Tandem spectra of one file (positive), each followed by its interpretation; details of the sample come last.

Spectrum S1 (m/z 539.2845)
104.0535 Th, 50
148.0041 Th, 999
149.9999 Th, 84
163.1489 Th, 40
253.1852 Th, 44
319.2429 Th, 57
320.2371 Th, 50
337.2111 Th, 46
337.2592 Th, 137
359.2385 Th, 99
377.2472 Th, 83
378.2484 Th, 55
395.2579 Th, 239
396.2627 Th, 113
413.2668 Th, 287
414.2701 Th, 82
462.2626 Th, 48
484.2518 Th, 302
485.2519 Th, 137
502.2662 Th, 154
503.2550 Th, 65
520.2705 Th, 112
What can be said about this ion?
Mass differences fit 3 H2O to 485.2519. [M+Na]+ of C26H45NO7S; a weak lead is Taurocholic acid, CC(CCC(=O)NCCS(=O)(=O)O)C1CCC2C3C(O)CC4CC(O)CCC4(C)C3CC(O)C12C or something close to it. What was isolated is the M+1 isotope of that ion. (p = 0.66). RT = 4.5 min

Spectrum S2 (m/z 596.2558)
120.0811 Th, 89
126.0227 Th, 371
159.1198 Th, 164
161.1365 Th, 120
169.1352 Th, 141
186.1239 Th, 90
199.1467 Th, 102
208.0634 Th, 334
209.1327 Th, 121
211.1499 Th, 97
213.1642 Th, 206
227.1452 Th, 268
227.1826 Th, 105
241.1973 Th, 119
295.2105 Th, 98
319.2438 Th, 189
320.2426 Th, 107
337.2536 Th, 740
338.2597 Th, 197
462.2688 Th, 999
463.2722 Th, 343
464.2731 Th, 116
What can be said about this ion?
Main product ions: 337.2536 C24H33O+, 227.1452 C13H23OS+, 208.0634 C7H14NO4S+, 126.0227 C2H8NO3S+. [M+H]+ of C26H45NO10S2; a weak lead is 3-Sulfocholyltaurine, CC(CCC(=O)NCCS(=O)(=O)O)C1CCC2C3C(O)CC4CC(OS(=O)(=O)O)CCC4(C)C3CC(O)C12C or something close to it. Likely class: Steroids and steroid derivatives. (p = 0.52). RT = 4.2 min.
Possible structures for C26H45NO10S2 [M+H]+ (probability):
- 3-Sulfocholyltaurine, CC(CCC(=O)NCCS(=O)(=O)O)C1CCC2C3C(O)CC4CC(OS(=O)(=O)O)CCC4(C)C3CC(O)C12C 0.40
- CC(CCC(=O)NCCS(=O)(=O)O)C1CCC2C3C(OS(=O)(=O)O)CC4CC(O)CCC4(C)C3CC(O)C12C 0.13
- CC(CCC(=O)NCCS(=O)(=O)O)C1CCC2C3C(OS(=O)(=O)O)C(O)C4CC(O)CCC4(C)C3CCC12C 0.06
- none of these 0.41

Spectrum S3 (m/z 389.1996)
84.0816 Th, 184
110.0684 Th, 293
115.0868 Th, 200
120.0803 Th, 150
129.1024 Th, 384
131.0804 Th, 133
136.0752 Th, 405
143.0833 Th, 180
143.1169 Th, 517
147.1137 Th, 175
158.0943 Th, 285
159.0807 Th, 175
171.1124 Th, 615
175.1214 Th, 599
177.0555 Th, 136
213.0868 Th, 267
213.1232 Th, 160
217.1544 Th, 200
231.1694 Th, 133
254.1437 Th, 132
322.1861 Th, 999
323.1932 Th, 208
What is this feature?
Low-mass fragments fit 129.1024 C6H13N2O+, 120.0803 C8H10N+, 115.0868 C5H11N2O+. RT = 3.1 min

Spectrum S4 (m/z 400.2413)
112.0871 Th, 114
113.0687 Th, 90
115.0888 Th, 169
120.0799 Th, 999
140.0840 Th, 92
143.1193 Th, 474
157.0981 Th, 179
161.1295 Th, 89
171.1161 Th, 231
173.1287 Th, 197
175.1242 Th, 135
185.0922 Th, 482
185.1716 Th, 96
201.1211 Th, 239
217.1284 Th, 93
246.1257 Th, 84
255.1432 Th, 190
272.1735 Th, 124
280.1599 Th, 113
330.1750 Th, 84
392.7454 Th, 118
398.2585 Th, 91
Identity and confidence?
Low-mass fragments fit 171.1161 C13H15+, 120.0799 C8H10N+. RT = 4.2 min

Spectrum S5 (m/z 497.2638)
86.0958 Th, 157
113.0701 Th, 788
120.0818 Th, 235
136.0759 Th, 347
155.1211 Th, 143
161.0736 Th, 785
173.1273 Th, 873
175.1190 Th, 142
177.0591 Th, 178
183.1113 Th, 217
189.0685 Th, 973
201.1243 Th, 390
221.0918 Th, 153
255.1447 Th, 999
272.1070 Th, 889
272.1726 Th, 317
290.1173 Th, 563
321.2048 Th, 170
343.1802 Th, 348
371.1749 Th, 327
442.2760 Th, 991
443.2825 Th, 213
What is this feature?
Best ion formula, uncertain: C28H37N2O6+. A better scan would help confirm this. RT = 3.8 min

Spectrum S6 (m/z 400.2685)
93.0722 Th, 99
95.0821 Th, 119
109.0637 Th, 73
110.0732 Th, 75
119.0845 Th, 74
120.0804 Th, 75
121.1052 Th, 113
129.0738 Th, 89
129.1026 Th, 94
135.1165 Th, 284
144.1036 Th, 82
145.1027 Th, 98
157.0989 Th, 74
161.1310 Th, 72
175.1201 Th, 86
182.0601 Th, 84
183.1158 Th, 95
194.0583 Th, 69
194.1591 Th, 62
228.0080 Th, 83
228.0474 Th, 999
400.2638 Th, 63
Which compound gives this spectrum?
Best ion formula, uncertain: C21H38NO6+. A better scan would help confirm this. Some main peaks are unassigned, so the spectrum may be mixed. RT = 4.8 min

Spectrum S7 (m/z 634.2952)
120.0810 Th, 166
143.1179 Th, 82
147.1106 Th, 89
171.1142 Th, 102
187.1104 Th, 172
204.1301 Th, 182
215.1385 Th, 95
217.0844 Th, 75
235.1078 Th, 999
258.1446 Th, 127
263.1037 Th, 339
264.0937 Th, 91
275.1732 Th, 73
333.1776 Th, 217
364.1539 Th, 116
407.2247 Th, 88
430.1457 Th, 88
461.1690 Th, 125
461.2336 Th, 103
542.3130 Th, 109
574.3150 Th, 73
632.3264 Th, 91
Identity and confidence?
Low-mass fragments fit 143.1179 C7H15N2O+, 120.0810 C8H10N+. RT = 3.2 min

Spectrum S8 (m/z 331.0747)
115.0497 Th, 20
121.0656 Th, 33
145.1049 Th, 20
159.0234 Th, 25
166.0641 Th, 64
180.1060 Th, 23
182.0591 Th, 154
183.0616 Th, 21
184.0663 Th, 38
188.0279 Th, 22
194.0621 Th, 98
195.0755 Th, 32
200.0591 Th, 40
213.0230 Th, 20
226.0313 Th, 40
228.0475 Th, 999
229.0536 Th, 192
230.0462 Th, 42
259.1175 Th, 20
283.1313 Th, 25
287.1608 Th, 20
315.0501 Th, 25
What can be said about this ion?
Main product ions: 228.0475 C13H10NOS+, 182.0591 C12H8NO+. Best ion formula, uncertain: C16H15N2O4S+. (p = 0.64). RT = 4.9 min

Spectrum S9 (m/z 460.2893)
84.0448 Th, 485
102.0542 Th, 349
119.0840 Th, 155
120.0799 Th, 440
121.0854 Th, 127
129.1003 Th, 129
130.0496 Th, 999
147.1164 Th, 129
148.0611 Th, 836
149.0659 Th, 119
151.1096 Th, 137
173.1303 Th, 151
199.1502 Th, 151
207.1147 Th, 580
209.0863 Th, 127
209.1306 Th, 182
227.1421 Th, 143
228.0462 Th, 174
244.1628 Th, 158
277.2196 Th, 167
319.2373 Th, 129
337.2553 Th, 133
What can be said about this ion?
Best ion formula, uncertain: C23H42NO8+. A better scan would help confirm this. (p = 0.76). RT = 4.6 min

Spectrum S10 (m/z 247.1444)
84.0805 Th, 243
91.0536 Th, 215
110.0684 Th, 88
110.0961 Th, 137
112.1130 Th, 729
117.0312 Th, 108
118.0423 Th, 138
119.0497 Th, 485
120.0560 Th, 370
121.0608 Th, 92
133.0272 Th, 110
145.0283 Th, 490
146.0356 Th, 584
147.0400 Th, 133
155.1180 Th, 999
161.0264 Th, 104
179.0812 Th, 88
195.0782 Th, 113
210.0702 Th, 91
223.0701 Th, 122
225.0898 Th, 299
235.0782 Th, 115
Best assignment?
Low-mass fragments fit 155.1180 C8H15N2O+, 110.0961 C7H12N+, 91.0536 C7H7+, 84.0805 C5H10N+. RT = 3.4 min

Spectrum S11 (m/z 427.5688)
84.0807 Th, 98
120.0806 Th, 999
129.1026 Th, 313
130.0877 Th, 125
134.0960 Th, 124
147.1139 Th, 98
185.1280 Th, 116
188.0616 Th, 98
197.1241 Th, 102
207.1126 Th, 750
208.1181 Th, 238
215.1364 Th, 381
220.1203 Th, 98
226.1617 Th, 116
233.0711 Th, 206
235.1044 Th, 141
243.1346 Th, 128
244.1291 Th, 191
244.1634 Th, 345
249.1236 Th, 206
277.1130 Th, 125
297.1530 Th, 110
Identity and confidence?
Low-mass fragments fit 134.0960 C9H12N+, 129.1026 C6H13N2O+, 120.0806 C8H10N+, 84.0807 C5H10N+. RT = 4.4 min

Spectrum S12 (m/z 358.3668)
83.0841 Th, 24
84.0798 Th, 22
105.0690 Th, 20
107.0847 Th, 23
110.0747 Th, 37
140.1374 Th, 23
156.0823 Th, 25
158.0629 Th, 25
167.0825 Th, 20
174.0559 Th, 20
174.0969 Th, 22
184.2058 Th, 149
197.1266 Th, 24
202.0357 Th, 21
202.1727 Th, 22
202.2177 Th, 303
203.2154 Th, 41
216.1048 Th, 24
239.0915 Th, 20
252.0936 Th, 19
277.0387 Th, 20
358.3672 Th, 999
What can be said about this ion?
Peaks explained: 184.2058 C12H26N+, 107.0847 C8H11+, 84.0798 C5H10N+. Best ion formula, uncertain: C22H48NO2+. RT = 4.9 min

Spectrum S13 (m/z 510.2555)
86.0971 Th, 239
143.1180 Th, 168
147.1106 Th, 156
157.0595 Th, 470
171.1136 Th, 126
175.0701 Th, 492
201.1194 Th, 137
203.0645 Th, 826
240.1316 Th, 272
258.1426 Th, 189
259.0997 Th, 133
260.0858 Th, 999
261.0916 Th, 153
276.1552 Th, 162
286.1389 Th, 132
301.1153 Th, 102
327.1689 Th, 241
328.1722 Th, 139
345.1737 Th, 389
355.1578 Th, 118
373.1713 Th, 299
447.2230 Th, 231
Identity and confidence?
Low-mass fragments fit 143.1180 C7H15N2O+, 86.0971 C5H12N+. RT = 3.1 min

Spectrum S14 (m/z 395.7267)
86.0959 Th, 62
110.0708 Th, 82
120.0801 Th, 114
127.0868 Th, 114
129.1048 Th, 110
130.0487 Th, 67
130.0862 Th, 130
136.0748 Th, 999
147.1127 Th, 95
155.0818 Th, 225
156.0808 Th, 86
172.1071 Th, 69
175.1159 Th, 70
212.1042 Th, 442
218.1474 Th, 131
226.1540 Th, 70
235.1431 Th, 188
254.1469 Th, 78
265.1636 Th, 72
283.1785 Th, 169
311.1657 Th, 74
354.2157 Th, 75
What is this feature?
Low-mass fragments fit 172.1071 C7H14N3O2+, 156.0808 C11H10N+, 147.1127 C6H15N2O2+, 130.0862 C6H12NO2+, 127.0868 C6H11N2O+, 120.0801 C8H10N+, 110.0708 C5H8N3+, 86.0959 C5H12N+. RT = 2.9 min

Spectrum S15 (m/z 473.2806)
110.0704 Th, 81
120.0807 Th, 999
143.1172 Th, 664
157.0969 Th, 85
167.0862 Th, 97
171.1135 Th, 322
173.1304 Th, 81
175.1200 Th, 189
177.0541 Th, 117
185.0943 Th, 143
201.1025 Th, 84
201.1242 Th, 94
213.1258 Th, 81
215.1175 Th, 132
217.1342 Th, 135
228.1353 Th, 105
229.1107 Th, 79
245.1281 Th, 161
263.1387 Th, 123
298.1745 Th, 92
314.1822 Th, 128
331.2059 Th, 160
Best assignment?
Low-mass fragments fit 167.0862 C13H11+, 157.0969 C7H13N2O2+, 120.0807 C8H10N+, 110.0704 C5H8N3+. RT = 4.0 min

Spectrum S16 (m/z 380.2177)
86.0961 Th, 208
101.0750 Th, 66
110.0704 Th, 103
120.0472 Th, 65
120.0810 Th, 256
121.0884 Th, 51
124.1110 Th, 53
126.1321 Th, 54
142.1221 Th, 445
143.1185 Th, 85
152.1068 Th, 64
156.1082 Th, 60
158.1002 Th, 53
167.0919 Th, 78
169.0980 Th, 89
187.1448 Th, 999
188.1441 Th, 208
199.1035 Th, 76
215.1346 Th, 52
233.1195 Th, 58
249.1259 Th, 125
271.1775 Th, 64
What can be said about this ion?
Peaks explained: 187.1448 C9H19N2O2+, 142.1221 C8H16NO+. [M+H]+ of C19H29N3O5; a weak lead is Thr-Ile-Phe, CCC(C)C(NC(=O)C(N)C(C)O)C(=O)NC(Cc1ccccc1)C(=O)O or something close to it. Likely class: Polypeptides. (p = 0.52). RT = 3.6 min.
Possible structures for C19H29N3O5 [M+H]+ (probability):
- Thr-Ile-Phe, CCC(C)C(NC(=O)C(N)C(C)O)C(=O)NC(Cc1ccccc1)C(=O)O 0.07
- Ile-Thr-Phe, CCC(C)C(N)C(=O)NC(C(=O)NC(Cc1ccccc1)C(=O)O)C(C)O 0.05
- Leu-Thr-Phe, CC(C)CC(N)C(=O)NC(C(=O)NC(Cc1ccccc1)C(=O)O)C(C)O 0.04
- Thr-Leu-Phe, CC(C)CC(NC(=O)C(N)C(C)O)C(=O)NC(Cc1ccccc1)C(=O)O 0.04
- none of these 0.80

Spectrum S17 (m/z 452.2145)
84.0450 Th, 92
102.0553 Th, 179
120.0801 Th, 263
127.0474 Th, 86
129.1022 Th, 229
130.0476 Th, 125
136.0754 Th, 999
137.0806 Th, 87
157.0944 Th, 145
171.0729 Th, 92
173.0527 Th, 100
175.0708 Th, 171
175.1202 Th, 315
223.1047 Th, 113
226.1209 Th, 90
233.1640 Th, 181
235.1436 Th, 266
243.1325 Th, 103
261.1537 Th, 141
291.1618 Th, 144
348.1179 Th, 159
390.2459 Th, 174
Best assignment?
Low-mass fragments fit 129.1022 C6H13N2O+, 120.0801 C8H10N+, 102.0553 C4H8NO2+, 84.0450 C4H6NO+. RT = 2.9 min

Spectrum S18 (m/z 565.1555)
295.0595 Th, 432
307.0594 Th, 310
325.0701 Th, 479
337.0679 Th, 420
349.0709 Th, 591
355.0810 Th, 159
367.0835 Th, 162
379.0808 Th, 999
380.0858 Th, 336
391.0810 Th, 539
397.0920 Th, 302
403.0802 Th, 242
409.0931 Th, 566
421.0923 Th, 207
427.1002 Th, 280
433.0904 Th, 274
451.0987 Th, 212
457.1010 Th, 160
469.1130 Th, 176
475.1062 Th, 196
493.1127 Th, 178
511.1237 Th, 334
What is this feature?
Mass differences fit 3 H2O to 511.1237. Fragment formulas: 511.1237 C26H23O11+, 325.0701 C18H13O6+, 307.0594 C18H11O5+, 295.0595 C17H11O5+. Ion formula C26H29O14+; adduct and structure open. RT = 3.4 min

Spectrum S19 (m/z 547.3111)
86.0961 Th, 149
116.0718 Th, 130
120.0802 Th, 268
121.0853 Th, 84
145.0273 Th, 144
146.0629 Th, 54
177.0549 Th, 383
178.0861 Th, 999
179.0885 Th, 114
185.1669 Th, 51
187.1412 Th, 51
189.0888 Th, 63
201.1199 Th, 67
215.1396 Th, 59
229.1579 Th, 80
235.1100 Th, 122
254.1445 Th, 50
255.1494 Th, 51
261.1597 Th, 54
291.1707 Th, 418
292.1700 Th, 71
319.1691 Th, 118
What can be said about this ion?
Peaks explained: 291.1707 C16H23N2O3+, 178.0861 C10H12NO2+, 177.0549 C10H9O3+, 120.0802 C8H10N+. C28H43N4O7+; most likely C28H42N4O7 as [M+H]+. No structure assigned. (p = 0.73). RT = 4.1 min

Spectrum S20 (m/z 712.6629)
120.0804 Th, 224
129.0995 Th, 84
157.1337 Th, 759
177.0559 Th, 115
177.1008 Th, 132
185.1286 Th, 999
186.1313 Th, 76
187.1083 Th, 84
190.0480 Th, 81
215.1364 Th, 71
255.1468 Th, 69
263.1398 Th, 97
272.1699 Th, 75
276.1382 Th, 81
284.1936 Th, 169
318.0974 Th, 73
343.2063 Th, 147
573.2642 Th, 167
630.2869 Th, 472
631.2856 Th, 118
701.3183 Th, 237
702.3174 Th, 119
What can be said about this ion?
Low-mass fragments fit 157.1337 C8H17N2O+, 120.0804 C8H10N+. RT = 3.9 min

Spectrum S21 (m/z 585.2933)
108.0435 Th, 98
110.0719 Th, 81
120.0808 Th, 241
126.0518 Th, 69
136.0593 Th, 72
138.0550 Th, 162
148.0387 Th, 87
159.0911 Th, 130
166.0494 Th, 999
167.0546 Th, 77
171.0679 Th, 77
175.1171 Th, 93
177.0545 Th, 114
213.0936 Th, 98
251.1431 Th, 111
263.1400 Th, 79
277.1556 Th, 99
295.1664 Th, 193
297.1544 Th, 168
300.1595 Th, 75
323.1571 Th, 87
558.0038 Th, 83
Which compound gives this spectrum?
Low-mass fragments fit 159.0911 C10H11N2+, 138.0550 C7H8NO2+, 120.0808 C8H10N+. RT = 4.0 min

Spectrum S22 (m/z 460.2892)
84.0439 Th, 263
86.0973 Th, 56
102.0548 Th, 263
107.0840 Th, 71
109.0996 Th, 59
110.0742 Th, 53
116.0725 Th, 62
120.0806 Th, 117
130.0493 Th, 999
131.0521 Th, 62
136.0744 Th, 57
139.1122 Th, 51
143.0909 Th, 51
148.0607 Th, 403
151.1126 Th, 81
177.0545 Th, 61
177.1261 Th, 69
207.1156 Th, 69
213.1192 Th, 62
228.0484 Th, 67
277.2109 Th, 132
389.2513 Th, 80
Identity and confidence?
Best ion formula, uncertain: C23H42NO8+. A better scan would help confirm this. (p = 0.87). RT = 4.7 min.
Possible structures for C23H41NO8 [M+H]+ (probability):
- CCCCCCCC(=O)OCC(CN(CCC(=O)O)CC(=O)O)OC(=O)CCCCCC 0.10
- none of these 0.90

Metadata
Organism or sample type: Mus musculus
Acquired on: maXis
Run details: extract: methanol-water (7:3); health: healthy; treatment: gavage of Glycocholic acid; material: colon; method: C18 reverse phase, ESI positive, maXis Impact HD; background: antibiotic treated (ampicillin, vancomycin, neomycin, metronidazole)
Data set: Antibiotic Mice All Tissue
MassIVE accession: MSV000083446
